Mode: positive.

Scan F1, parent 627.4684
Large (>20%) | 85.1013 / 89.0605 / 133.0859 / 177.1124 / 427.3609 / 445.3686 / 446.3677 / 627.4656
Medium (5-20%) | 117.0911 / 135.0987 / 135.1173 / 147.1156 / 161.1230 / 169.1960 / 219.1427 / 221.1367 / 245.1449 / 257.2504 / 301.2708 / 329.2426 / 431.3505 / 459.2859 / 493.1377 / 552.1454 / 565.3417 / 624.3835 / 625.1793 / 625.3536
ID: Ion formula C32H67O11+; adduct and structure open. This scan alone may not settle the call. RT 6.6 min.

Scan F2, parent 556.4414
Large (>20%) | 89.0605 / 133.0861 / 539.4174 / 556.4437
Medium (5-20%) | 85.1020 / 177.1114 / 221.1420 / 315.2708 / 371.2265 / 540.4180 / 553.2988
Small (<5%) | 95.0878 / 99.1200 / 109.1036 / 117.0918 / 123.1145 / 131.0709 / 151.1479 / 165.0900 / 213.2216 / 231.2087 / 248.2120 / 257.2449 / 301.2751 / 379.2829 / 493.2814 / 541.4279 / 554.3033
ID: Tentatively Octaethylene glycol monododecyl ether, CCCCCCCCCCCCOCCOCCOCCOCCOCCOCCOCCOCCO or a related isomer (C28H58O9, [M+NH4]+). Estimated probability 0.61. RT 6.6 min.
Possible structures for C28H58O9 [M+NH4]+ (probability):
- Octaethylene glycol monododecyl ether, CCCCCCCCCCCCOCCOCCOCCOCCOCCOCCOCCOCCO (0.61)
- other (0.39)

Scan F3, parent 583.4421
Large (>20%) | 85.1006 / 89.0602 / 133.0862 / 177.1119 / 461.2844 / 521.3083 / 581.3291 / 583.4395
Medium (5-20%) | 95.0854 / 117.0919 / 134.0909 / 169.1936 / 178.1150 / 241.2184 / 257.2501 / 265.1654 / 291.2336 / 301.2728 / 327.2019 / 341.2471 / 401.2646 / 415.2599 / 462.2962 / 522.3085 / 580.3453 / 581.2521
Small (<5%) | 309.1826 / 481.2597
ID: Ion formula C30H63O10+; adduct and structure open. RT 6.6 min.

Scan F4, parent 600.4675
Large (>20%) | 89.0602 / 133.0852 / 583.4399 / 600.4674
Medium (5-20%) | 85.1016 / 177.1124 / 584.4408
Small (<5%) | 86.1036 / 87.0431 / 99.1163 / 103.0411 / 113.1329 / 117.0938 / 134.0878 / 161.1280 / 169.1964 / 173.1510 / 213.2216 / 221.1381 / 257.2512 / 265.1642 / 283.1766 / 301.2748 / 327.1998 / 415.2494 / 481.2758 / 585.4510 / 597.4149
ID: Tentatively Polidocanol, CCCCCCCCCCCCOCCOCCOCCOCCOCCOCCOCCOCCOCCO or a related isomer (C30H62O10, [M+NH4]+). RT 6.6 min.

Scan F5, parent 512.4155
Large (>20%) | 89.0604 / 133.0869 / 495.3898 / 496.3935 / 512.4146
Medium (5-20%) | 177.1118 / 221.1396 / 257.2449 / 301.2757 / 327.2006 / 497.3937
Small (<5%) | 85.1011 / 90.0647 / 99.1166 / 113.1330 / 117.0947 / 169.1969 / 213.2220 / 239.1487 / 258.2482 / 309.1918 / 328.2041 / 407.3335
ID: Fragments: 495.3898 C26H55O8+, 89.0604 C4H9O2+. Tentatively Dodecylheptaglycol, CCCCCCCCCCCCOCCOCCOCCOCCOCCOCCOCCO or a related isomer (C26H54O8, [M+NH4]+). Likely class: Organooxygen compounds. Estimated probability 0.69. RT 6.6 min.
Possible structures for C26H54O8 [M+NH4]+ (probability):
- Dodecylheptaglycol, CCCCCCCCCCCCOCCOCCOCCOCCOCCOCCOCCO (0.69)
- other (0.31)

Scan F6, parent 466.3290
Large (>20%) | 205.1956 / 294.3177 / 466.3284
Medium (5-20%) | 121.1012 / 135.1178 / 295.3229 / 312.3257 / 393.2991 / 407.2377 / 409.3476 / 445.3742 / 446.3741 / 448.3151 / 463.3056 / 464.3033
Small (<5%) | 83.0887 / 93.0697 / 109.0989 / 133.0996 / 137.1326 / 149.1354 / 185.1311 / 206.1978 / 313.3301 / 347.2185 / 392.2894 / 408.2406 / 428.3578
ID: Ion formula C23H49NO6P+; adduct and structure open. This scan alone may not settle the call. RT 6.6 min.

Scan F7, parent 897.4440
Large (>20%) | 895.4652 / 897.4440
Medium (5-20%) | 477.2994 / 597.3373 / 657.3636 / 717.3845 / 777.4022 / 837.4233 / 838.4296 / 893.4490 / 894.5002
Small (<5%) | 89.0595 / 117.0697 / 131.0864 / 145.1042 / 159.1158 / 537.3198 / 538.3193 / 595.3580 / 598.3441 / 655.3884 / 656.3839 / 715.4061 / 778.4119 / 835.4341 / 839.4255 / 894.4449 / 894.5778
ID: Best ion formula, uncertain: C43H70NaO18+. This scan alone may not settle the call. RT 6.5 min.

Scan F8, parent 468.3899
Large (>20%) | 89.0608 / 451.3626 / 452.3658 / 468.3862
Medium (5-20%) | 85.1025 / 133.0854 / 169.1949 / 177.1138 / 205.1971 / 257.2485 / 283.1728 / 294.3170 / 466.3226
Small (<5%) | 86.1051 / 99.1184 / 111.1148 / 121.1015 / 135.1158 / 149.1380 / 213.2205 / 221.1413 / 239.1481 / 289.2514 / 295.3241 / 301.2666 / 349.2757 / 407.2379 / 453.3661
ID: Ion C24H54NO7+, likely [M+NH4]+ of C24H50O7; structure open. This scan alone may not settle the call. Estimated probability 0.70. RT 6.6 min.
Possible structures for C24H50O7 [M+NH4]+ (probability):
- Hexaethylene glycol monododecyl ether, CCCCCCCCCCCCOCCOCCOCCOCCOCCOCCO (0.24)
- other (0.76)

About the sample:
Organism: Homo sapiens
Mass spectrometer: maXis impact HD
Sample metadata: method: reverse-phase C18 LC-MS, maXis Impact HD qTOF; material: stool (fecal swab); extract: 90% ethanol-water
Study: American Gut Phase 1 - Metabolomics
Tags: human, stool, fecal, metabolome
